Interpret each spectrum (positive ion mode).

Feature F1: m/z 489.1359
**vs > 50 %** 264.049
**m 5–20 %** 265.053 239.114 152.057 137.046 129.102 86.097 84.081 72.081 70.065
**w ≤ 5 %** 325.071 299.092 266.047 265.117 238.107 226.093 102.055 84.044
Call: Fragments with one fitting formula: 137.046 C5H5N4O+, 129.102 C6H13N2O+, 86.097 C5H12N+, 84.081 C5H10N+, 72.081 C4H10N+, 70.065 C4H8N+. RT 23 s.

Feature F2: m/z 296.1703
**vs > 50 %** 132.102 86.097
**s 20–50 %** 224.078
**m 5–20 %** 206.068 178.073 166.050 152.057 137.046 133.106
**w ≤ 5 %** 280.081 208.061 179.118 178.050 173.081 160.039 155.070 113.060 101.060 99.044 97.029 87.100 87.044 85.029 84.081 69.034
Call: Best ion formula, uncertain: C12H26NO7+. RT 23 s.
Assigned peaks: 86.097 C5H12N+ | 97.029 C5H5O2+ | 132.102 C6H14NO2+
Chance of each structure for C12H25NO7 [M+H]+: CC(C)CC(N)C(=O)OCC(O)C(O)C(O)C(O)CO: 0.12 | something else: 0.88

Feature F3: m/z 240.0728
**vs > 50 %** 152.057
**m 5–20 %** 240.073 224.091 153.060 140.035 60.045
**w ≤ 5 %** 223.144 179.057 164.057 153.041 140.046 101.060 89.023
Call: Tentatively 9-Carboxymethoxymethylguanine, Nc1nc2c(ncn2COCC(=O)O)c(=O)[nH]1 (C8H9N5O4, [M+H]+). Likely class: Imidazopyrimidines. RT 22 s.
Assigned peaks: 60.045 C2H6NO+ | 140.035 C6H6NO3+ | 152.057 C5H6N5O+ | 164.057 C6H6N5O+ | 240.073 C8H10N5O4+ precursor
Chance of each structure for C8H9N5O4 [M+H]+: 9-Carboxymethoxymethylguanine, Nc1nc2c(ncn2COCC(=O)O)c(=O)[nH]1: 0.65 | something else: 0.35

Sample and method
Species: Homo sapiens
Acquired on: Q Exactive
Preparation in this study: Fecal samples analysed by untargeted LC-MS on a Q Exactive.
Material: feces
Clinical group: inflammatory bowel disease
Data set: IBD Stool Samples Metabolomics
Accession: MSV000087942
